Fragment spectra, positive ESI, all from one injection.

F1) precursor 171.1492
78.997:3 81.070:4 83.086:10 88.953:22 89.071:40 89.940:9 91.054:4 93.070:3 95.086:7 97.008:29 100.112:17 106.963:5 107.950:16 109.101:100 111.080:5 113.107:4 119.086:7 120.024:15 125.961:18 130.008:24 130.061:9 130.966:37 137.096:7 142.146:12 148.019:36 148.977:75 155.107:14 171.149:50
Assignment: Ion formula C9H19N2O+; adduct and structure open. This scan alone may not settle the call. Much of the strong signal is not assigned to this ion. RT 428 s.

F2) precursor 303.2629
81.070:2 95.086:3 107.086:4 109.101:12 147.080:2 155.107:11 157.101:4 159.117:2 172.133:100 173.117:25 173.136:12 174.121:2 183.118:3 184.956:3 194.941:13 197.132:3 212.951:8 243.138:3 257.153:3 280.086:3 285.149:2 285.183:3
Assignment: Tentative formulas, best first: C16H35N2O3+, score 0.24. RT 427 s.

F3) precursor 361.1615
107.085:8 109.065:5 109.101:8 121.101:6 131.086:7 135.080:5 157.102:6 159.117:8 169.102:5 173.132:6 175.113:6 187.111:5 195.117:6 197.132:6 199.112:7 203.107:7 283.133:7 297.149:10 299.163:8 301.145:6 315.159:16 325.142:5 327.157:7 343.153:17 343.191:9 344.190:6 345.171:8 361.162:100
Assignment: Best ion formula, uncertain: C18H26NaO6+. (p = 0.84). RT 420 s.
Annotated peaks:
361.162 precursor
343.153 C18H24NaO5+
315.159 C17H24NaO4+
301.145 C18H21O4+
299.163 C17H24NaO3+
283.133 C18H19O3+
203.107 C13H15O2+
199.112 C14H15O+
197.132 C15H17+
195.117 C15H15+
187.111 C13H15O+
175.113 C12H15O+
173.132 C13H17+
169.102 C13H13+
159.117 C12H15+
157.102 C12H13+
135.080 C9H11O+
131.086 C10H11+
121.101 C9H13+
109.101 C8H13+
109.065 C7H9O+
107.085 C8H11+

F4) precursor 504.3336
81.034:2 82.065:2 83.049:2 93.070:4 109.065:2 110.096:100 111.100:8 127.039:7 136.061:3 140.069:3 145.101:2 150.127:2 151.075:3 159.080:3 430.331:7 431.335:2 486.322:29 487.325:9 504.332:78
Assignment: Likely formula C29H45NO6 ([M+H]+, ion C29H46NO6+). This scan alone may not settle the call. (p = 0.78). RT 424 s.
Annotated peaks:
504.332 precursor
486.322 C29H44NO5+
430.331 C27H44NO3+
127.039 C6H7O3+
110.096 C7H12N+

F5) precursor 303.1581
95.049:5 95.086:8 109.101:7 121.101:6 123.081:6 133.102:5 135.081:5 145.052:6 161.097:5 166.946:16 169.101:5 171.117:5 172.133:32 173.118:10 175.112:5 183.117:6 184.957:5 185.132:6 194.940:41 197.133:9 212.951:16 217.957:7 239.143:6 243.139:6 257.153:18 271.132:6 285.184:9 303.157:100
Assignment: Ion formula C18H23O4+; adduct and structure open. This scan alone may not settle the call. (p = 0.96). RT 422 s.
Annotated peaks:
303.157 precursor
271.132 C17H19O3+
257.153 C17H21O2+
243.139 C16H19O2+
239.143 C17H19O+
197.133 C15H17+
185.132 C14H17+
183.117 C14H15+
175.112 C12H15O+
173.118 C9H17O3+
171.117 C13H15+
169.101 C13H13+
161.097 C11H13O+
135.081 C9H11O+
133.102 C10H13+
123.081 C8H11O+
121.101 C9H13+
109.101 C8H13+
95.086 C7H11+
95.049 C6H7O+

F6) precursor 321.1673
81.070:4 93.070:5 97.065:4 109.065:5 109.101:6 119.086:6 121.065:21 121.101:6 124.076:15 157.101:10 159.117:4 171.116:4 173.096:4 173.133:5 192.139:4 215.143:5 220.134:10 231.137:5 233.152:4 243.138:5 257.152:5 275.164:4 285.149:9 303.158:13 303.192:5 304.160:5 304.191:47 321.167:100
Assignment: Best ion formula, uncertain: C18H25O5+. This scan alone may not settle the call. (p = 0.83). RT 421 s.
Annotated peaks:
321.167 precursor
303.158 C18H23O4+
285.149 C18H21O3+
275.164 C17H23O3+
257.152 C17H21O2+
243.138 C16H19O2+
233.152 C15H21O2+
231.137 C15H19O2+
215.143 C15H19O+
173.133 C13H17+
173.096 C12H13O+
171.116 C13H15+
159.117 C12H15+
157.101 C12H13+
121.101 C9H13+
121.065 C8H9O+
119.086 C9H11+
109.101 C8H13+
109.065 C7H9O+
97.065 C6H9O+
93.070 C7H9+
81.070 C6H9+

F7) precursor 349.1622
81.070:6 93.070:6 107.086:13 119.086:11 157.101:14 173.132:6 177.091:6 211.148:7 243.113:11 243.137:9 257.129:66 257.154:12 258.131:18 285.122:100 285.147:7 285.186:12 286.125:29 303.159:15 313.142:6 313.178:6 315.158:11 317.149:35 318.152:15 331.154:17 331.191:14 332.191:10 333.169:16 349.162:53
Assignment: Likely formula C19H24O6 ([M+H]+, ion C19H25O6+). Much of the strong signal is not assigned to this ion. RT 420 s.

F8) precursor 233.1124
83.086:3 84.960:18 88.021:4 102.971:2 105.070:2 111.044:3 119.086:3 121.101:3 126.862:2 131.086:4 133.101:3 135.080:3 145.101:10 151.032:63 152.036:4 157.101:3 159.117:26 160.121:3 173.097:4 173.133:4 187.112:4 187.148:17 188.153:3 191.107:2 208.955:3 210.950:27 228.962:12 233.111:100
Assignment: Likely formula C13H16N2S ([M+H]+, ion C13H17N2S+). (p = 0.81). RT 424 s.
Annotated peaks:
233.111 precursor
173.133 C13H17+
159.117 C12H15+
157.101 C12H13+
151.032 C7H7N2S+
145.101 C11H13+
133.101 C10H13+
131.086 C10H11+
121.101 C9H13+
119.086 C9H11+
88.021 C3H6NS+
83.086 C6H11+

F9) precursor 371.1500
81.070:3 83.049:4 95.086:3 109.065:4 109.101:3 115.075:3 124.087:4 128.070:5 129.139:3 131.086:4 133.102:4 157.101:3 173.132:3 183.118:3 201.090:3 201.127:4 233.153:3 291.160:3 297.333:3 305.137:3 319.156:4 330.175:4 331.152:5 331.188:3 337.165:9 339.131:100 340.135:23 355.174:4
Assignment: Best ion formula, uncertain: C21H23O6+. This spectrum alone may not be enough to confirm it. Much of the strong signal is not assigned to this ion. RT 423 s.

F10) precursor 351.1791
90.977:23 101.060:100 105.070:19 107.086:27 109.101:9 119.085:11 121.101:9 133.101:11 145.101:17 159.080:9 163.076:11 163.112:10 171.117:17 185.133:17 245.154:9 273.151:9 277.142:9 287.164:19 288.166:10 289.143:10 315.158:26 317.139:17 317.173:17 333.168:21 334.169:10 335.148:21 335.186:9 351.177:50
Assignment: Tentative formulas, best first: C19H27O6+, score 0.88. Top candidate: [M+H]+ of C19H26O6. Under C19H27O6+: fragments: 335.148 C18H23O6+, 333.168 C19H25O5+, 317.139 C18H21O5+, 315.158 C19H23O4+, 289.143 C17H21O4+, 287.164 C18H23O3+, 277.142 C16H21O4+, 273.151 C17H21O3+, 245.154 C16H21O2+, 185.133 C14H17+, 171.117 C13H15+, 163.112 C11H15O+, 163.076 C10H11O2+, 159.080 C11H11O+, 145.101 C11H13+, 133.101 C10H13+, 121.101 C9H13+, 119.085 C9H11+, 109.101 C8H13+, 107.086 C8H11+, 105.070 C8H9+, 101.060 C5H9O2+. Mass differences fit H2O to 333.168, 2 H2O to 315.158, CH2O2 + H2O to 287.164, C6H12O6 to 171.117. RT 426 s.

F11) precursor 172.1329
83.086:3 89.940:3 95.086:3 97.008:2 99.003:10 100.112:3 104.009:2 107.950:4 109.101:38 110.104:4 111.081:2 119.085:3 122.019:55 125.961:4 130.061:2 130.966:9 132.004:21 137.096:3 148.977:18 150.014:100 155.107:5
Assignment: Best ion formula, uncertain: C9H18NO2+. Possibly formed in the source. Much of the strong signal is not assigned to this ion. RT 427 s.

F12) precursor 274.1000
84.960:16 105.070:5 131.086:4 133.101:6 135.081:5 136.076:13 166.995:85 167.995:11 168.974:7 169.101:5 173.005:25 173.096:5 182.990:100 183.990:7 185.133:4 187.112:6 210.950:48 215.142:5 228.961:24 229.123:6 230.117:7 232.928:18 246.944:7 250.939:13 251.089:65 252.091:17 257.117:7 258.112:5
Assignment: By mass alone: 169.101 C13H13+, 133.101 C10H13+. RT 423 s.

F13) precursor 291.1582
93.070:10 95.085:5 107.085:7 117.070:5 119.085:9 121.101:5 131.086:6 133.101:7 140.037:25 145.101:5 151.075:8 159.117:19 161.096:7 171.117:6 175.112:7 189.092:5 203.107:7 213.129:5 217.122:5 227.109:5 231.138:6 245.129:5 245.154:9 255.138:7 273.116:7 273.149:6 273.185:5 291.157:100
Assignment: Ion formula C17H23O4+; adduct and structure open. (p = 0.98). RT 423 s.
Annotated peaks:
291.157 precursor
273.149 C17H21O3+
255.138 C17H19O2+
245.154 C16H21O2+
231.138 C15H19O2+
217.122 C14H17O2+
203.107 C13H15O2+
189.092 C12H13O2+
175.112 C12H15O+
171.117 C13H15+
161.096 C11H13O+
159.117 C12H15+
151.075 C9H11O2+
145.101 C11H13+
133.101 C10H13+
131.086 C10H11+
121.101 C9H13+
119.085 C9H11+
117.070 C9H9+
107.085 C8H11+
95.085 C7H11+
93.070 C7H9+

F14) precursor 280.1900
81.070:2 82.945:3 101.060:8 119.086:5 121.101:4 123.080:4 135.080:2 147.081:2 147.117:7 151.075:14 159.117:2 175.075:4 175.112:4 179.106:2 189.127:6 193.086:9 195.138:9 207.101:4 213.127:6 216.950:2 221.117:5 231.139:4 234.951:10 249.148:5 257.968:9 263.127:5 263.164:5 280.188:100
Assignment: Mass differences fit NH3 to 263.164, CH5N to 249.148, C3H9N to 221.117, C3H9NO2 to 189.127. By mass alone: 159.117 C12H15+, 147.117 C11H15+, 121.101 C9H13+, 119.086 C9H11+, 81.070 C6H9+. RT 425 s.

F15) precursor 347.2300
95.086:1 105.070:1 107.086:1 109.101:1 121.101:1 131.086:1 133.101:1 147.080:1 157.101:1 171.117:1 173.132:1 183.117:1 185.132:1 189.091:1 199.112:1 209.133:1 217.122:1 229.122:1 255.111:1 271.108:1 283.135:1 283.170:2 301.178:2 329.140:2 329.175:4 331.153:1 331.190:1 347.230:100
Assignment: By mass alone: 133.101 C10H13+, 131.086 C10H11+, 121.101 C9H13+, 109.101 C8H13+, 107.086 C8H11+, 105.070 C8H9+, 95.086 C7H11+. RT 418 s.

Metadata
Source given for the study: environmental samples
Mass spectrometer: Q Exactive
Preparation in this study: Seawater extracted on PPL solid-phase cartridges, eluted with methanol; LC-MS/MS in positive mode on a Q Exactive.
Method: positive mode
Material: seawater dissolved organic matter
Extract: PPL solid-phase extraction
Title: Marine DOM Hawaii K-Bay Survey
